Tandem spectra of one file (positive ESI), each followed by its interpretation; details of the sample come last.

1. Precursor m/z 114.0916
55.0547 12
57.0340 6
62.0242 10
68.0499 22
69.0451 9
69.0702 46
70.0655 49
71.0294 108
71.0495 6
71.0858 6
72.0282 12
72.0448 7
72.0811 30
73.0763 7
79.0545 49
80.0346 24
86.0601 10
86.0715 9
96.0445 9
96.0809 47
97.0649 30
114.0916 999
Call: The ion is C6H12NO+. Confidence 1.00. Elutes at 350 s.
Assigned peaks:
55.0547 = C4H7+ loss of C2H5NO
57.0340 = C3H5O+ loss of C3H7N
68.0499 = C4H6N+ loss of C2H6O
69.0702 = C5H9+ loss of CH3NO
70.0655 = C4H8N+ loss of C2H4O
71.0495 = C4H7O+ loss of C2H5N
71.0858 = C5H11+ loss of HNCO
72.0448 = C3H6NO+ loss of C3H6
72.0811 = C4H10N+ loss of C2H2O
79.0545 = C6H7+ loss of H2O + NH3
86.0601 = C4H8NO+ loss of C2H4
96.0809 = C6H10N+ loss of H2O
97.0649 = C6H9O+ loss of NH3
114.0916 = C6H12NO+ precursor

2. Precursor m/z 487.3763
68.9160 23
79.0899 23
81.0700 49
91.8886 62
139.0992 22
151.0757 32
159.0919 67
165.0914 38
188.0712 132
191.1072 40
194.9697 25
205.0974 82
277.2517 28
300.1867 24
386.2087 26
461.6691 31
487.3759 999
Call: Low-mass fragments fit 159.0919 C10H11N2+, 81.0700 C6H9+. Elutes at 353 s.

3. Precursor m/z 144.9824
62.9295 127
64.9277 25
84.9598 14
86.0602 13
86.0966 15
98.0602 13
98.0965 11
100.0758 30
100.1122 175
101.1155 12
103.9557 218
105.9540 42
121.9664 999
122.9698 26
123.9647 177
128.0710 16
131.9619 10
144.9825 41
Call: Likely inorganic or metal-containing ion. Confidence 0.80. Elutes at 354 s.

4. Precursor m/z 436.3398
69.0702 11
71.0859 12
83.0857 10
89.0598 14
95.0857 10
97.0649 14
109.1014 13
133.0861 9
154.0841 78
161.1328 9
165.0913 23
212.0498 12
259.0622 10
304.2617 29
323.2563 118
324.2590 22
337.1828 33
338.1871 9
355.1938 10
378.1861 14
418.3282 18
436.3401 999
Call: Best ion formula, uncertain: C24H47NNaO4+. Confidence 0.55. Elutes at 357 s.
Assigned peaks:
69.0702 = C5H9+
71.0859 = C5H11+
83.0857 = C6H11+
95.0857 = C7H11+
97.0649 = C6H9O+
109.1014 = C8H13+
154.0841 = C6H13NNaO2+
161.1328 = C12H17+
165.0913 = C10H13O2+
304.2617 = C18H35NNaO+ loss of C6H12O3
323.2563 = C18H36NaO3+ loss of C6H11NO
436.3401 = C24H47NNaO4+ precursor

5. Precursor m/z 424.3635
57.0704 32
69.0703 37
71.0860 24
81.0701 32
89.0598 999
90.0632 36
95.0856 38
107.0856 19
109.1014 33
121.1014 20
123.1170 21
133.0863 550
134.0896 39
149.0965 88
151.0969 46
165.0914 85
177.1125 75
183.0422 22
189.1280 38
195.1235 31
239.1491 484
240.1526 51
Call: Likely Laureth-5, CCCCCCCCCCCCOCCOCCOCCOCCOCCO or a close isomer (C22H46O6, [M+NH4]+). Likely class: Organooxygen compounds. Confidence 0.77. Elutes at 358 s.
Assigned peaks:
149.0965 = C10H13O+
151.0969 = C6H15O4+
165.0914 = C10H13O2+
239.1491 = C10H23O6+ loss of C12H27N
Possible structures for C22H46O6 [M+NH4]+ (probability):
Laureth-5, CCCCCCCCCCCCOCCOCCOCCOCCOCCO, p=77%
not listed, p=23%

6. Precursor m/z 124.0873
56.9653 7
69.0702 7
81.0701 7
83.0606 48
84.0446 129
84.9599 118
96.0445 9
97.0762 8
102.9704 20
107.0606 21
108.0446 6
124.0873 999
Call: Best ion formula, uncertain: C6H10N3+. This spectrum alone may not be enough to confirm it. Elutes at 360 s.

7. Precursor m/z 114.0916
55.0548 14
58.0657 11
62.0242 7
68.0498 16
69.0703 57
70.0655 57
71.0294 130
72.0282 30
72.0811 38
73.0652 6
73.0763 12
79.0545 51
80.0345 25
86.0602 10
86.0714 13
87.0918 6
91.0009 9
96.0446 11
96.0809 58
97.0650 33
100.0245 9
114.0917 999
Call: C6H12NO+; most likely C6H11NO as [M+H]+. No structure assigned. Confidence 0.73. Elutes at 361 s.
Assigned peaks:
55.0548 = C4H7+ loss of C2H5NO
58.0657 = C3H8N+ loss of C3H4O
68.0498 = C4H6N+ loss of C2H6O
69.0703 = C5H9+ loss of CH3NO
70.0655 = C4H8N+ loss of C2H4O
72.0811 = C4H10N+ loss of C2H2O
73.0652 = C4H9O+ loss of C2H3N
79.0545 = C6H7+ loss of H2O + NH3
86.0602 = C4H8NO+ loss of C2H4
96.0809 = C6H10N+ loss of H2O
97.0650 = C6H9O+ loss of NH3
114.0917 = C6H12NO+ precursor

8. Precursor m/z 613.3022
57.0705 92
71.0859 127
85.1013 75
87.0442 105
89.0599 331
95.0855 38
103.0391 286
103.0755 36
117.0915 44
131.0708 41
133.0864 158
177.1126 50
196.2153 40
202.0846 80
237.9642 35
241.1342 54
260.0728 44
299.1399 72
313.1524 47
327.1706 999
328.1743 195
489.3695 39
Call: Low-mass fragments fit 133.0864 C6H13O3+, 103.0391 C4H7O3+, 89.0599 C4H9O2+, 87.0442 C4H7O2+, 85.1013 C6H13+, 71.0859 C5H11+, 57.0705 C4H9+. Elutes at 362 s.

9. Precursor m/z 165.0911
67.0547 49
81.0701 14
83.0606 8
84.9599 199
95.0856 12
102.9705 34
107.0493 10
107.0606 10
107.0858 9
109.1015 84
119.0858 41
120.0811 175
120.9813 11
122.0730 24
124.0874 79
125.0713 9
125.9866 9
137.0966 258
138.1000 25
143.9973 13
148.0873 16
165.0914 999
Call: Mass differences fit CO to 137.0966, CH2O2 to 119.0858. Low-mass fragments fit 148.0873 C8H10N3+, 137.0966 C9H13O+, 124.0874 C6H10N3+, 120.0811 C8H10N+, 119.0858 C9H11+, 109.1015 C8H13+, 81.0701 C6H9+, 67.0547 C5H7+. Elutes at 363 s.

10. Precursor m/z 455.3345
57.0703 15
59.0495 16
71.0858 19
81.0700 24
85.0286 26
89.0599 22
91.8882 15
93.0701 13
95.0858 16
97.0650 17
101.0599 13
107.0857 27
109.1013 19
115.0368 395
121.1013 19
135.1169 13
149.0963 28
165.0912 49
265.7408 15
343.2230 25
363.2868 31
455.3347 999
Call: C24H48NaO6+; most likely C24H48O6 as [M+Na]+. No structure assigned. Likely class: Fatty Acyls. A better scan would help confirm this. Confidence 0.91. Elutes at 365 s.
Assigned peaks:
71.0858 = C5H11+
81.0700 = C6H9+
85.0286 = C4H5O2+
95.0858 = C7H11+
97.0650 = C6H9O+
107.0857 = C8H11+
109.1013 = C8H13+
115.0368 = C3H8NaO3+
121.1013 = C9H13+
149.0963 = C10H13O+
165.0912 = C10H13O2+
363.2868 = C21H40NaO3+ loss of C3H8O3
455.3347 = C24H48NaO6+ precursor

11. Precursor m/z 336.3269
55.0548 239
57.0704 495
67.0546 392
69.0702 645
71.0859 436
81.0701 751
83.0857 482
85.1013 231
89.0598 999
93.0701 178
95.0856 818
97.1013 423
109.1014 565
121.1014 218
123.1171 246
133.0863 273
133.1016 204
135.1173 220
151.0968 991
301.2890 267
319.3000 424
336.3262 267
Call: Best ion formula, uncertain: C22H42NO+. A better scan would help confirm this. Confidence 0.84. Elutes at 365 s.
Assigned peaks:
55.0548 = C4H7+
57.0704 = C4H9+
67.0546 = C5H7+
69.0702 = C5H9+
71.0859 = C5H11+
81.0701 = C6H9+
83.0857 = C6H11+
85.1013 = C6H13+
93.0701 = C7H9+
95.0856 = C7H11+
97.1013 = C7H13+
109.1014 = C8H13+
121.1014 = C9H13+
123.1171 = C9H15+
133.1016 = C10H13+
135.1173 = C10H15+
301.2890 = C22H37+ loss of H2O + NH3
319.3000 = C22H39O+ loss of NH3
336.3262 = C22H42NO+ precursor

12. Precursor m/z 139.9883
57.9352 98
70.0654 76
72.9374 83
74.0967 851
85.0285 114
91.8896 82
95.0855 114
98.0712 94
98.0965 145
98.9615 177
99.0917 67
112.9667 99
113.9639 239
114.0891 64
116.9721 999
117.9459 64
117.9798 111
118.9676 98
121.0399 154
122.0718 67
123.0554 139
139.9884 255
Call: Likely inorganic or metal-containing ion. A better scan would help confirm this. Confidence 0.78. Elutes at 369 s.

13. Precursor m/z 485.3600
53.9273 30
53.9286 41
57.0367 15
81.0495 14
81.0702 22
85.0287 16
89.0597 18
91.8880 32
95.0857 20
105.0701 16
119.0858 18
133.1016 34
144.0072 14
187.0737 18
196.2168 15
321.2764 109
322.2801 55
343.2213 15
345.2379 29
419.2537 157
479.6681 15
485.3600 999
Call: Best ion formula, uncertain: C29H50NaO4+. Another ion of the same compound would help confirm this. Elutes at 369 s.

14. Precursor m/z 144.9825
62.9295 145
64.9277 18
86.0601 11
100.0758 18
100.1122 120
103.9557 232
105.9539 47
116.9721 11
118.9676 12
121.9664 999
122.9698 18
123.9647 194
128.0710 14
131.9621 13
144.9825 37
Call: Likely inorganic or metal-containing ion. Confidence 0.80. Elutes at 374 s.

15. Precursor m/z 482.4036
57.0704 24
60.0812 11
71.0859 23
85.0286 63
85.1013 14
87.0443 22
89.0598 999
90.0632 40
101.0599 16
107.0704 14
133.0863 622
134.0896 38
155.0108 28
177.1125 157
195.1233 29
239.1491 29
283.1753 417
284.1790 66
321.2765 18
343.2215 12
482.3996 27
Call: C25H56NO7+; most likely C25H52O7 as [M+NH4]+. No structure assigned. Likely class: Organooxygen compounds. Confidence 0.88. Elutes at 376 s.
Assigned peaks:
85.0286 = C4H5O2+
283.1753 = C12H27O7+ loss of C13H29N
Possible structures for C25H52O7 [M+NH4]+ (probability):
CCCCCCCCCCCCCOCCOCCOCCOCCOCCOCCO, p=27%
CCCCCCCCCCCC(C)OCCOCCOCCOCCOCCOCCO (in silico), p=8%
not listed, p=65%

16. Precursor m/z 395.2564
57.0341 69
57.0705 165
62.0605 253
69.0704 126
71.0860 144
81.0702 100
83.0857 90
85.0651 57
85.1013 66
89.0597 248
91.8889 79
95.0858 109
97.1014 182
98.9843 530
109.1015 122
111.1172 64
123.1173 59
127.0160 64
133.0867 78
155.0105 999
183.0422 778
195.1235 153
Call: A weak lead: LPA O-16:1, C19H39O6P, [M+H]+. Confidence 0.55. Elutes at 376 s.
Assigned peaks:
57.0341 = C3H5O+
57.0705 = C4H9+
69.0704 = C5H9+
71.0860 = C5H11+
81.0702 = C6H9+
83.0857 = C6H11+
85.0651 = C5H9O+
85.1013 = C6H13+
89.0597 = C4H9O2+
95.0858 = C7H11+
97.1014 = C7H13+
98.9843 = H4O4P+
109.1015 = C8H13+
111.1172 = C8H15+
123.1173 = C9H15+
127.0160 = C2H8O4P+
133.0867 = C6H13O3+
155.0105 = C3H8O5P+
183.0422 = C5H12O5P+

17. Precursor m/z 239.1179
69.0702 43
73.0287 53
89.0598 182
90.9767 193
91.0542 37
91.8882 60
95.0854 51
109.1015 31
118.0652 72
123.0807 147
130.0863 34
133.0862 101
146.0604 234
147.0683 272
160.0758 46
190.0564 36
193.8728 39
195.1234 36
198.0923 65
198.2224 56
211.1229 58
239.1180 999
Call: Best ion formula, uncertain: C15H15N2O+. This spectrum alone may not be enough to confirm it. Confidence 0.84. Elutes at 379 s.
Assigned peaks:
69.0702 = C5H9+ loss of C10H6N2O
91.0542 = C7H7+ loss of C8H8N2O
95.0854 = C7H11+ loss of C8H4N2O
118.0652 = C8H8N+ loss of C7H7NO
123.0807 = C8H11O+ loss of C7H4N2
146.0604 = C9H8NO+ loss of C6H7N
147.0683 = C9H9NO+•
160.0758 = C10H10NO+ loss of C5H5N
198.0923 = C13H12NO+ loss of C2H3N
211.1229 = C14H15N2+ loss of CO
239.1180 = C15H15N2O+ precursor

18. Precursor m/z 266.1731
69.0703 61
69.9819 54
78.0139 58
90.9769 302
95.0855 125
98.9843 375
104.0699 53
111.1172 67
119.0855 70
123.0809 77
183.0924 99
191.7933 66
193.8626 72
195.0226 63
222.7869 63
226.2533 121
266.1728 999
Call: The ion is C13H25NNaO3+. Another ion of the same compound would help confirm this. Elutes at 380 s.

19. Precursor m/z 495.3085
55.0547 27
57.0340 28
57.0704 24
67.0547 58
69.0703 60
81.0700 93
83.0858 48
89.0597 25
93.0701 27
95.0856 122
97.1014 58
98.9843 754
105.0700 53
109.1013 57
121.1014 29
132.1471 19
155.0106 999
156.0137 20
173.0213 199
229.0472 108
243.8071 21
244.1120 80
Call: C24H48O8P+; most likely C24H47O8P as [M+H]+. No structure assigned. Likely class: Glycerophospholipids. Confidence 0.99. Elutes at 380 s.
Assigned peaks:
67.0547 = C5H7+
69.0703 = C5H9+
81.0700 = C6H9+
83.0858 = C6H11+
95.0856 = C7H11+
97.1014 = C7H13+
98.9843 = H4O4P+
105.0700 = C8H9+
109.1013 = C8H13+
155.0106 = C3H8O5P+
173.0213 = C3H10O6P+
229.0472 = C6H14O7P+

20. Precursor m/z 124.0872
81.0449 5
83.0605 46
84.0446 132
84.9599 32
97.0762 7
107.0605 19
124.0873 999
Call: Best ion formula, uncertain: C6H10N3+. Elutes at 381 s.

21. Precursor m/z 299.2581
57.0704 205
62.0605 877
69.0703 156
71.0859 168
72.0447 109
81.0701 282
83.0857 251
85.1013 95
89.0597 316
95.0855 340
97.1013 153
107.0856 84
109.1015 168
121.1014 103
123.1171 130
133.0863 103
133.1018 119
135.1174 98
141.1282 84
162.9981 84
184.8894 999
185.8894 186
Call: The ion is C18H35O3+. Confidence 1.00. Elutes at 383 s.
Assigned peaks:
57.0704 = C4H9+
69.0703 = C5H9+
71.0859 = C5H11+
81.0701 = C6H9+
83.0857 = C6H11+
85.1013 = C6H13+
95.0855 = C7H11+
97.1013 = C7H13+
107.0856 = C8H11+ loss of C10H24O3
109.1015 = C8H13+ loss of C10H22O3
121.1014 = C9H13+ loss of C9H22O3
123.1171 = C9H15+ loss of C9H20O3
133.1018 = C10H13+ loss of C8H22O3
135.1174 = C10H15+ loss of C8H20O3
141.1282 = C9H17O+ loss of C9H18O2
Possible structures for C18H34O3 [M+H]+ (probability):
10-Oxooctadecanoic acid, CCCCCCCCC(=O)CCCCCCCCC(=O)O, p=12%
FA 18:1+1O, CCCCCCCCC1OC1CCCCCCCC(=O)O, p=7%
not listed, p=81%

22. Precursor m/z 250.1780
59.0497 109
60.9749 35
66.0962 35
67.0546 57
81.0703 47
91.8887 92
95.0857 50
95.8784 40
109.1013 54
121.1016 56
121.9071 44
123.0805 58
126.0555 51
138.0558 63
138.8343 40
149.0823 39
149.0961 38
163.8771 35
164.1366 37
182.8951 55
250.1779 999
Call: The ion is C13H25NNaO2+. Another ion of the same compound would help confirm this. Elutes at 385 s.

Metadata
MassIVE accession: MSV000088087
